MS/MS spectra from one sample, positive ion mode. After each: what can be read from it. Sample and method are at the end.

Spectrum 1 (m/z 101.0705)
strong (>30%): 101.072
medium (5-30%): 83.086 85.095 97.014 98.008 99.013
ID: Tentative composition C4H9N2O+. tR 8.1 min.

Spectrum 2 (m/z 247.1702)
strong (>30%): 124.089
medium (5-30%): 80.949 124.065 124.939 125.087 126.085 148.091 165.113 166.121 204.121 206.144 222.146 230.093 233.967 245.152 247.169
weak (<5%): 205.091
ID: Tentative composition C16H23O2+. A better scan would help confirm this. tR 8.1 min.

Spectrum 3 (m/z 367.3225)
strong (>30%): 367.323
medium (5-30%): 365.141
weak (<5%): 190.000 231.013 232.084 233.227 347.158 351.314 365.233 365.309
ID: Tentative composition C23H43O3+. A better scan would help confirm this. tR 8.0 min.

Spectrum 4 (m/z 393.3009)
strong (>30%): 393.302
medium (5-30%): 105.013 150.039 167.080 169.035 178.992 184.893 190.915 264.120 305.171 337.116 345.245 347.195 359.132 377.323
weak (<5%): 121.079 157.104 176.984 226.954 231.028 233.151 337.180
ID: Tentative composition C24H41O4+. A better scan would help confirm this. tR 8.2 min.

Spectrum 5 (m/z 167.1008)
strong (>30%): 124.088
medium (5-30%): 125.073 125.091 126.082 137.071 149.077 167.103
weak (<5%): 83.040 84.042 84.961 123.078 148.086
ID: Composition C8H12N3O+; not identified further. The selected precursor is its M+1 isotope peak. tR 8.1 min.

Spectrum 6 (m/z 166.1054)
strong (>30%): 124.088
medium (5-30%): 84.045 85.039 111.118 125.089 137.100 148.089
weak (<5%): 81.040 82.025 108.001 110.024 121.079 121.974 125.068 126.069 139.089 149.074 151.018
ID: No formula scored well. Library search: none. tR 8.2 min.

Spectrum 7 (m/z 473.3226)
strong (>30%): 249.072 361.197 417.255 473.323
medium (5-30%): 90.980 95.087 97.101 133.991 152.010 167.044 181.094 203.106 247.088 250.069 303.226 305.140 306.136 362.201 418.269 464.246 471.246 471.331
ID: Tentative composition C29H45O5+. A better scan would help confirm this. tR 8.2 min.

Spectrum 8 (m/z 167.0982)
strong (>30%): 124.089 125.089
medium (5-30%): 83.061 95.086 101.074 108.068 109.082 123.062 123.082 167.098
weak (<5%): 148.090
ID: Tentative composition C6H13N3NaO+. The selected precursor is its M+1 isotope peak. tR 8.1 min.

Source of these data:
Organism or sample type: Homo sapiens
Mass spectrometer: impact
Material: feces
Clinical group: healthy
Method: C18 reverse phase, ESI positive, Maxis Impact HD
Time: day 18
Extract: ethanol-water (9:1)
Title: Malawi Legume Study
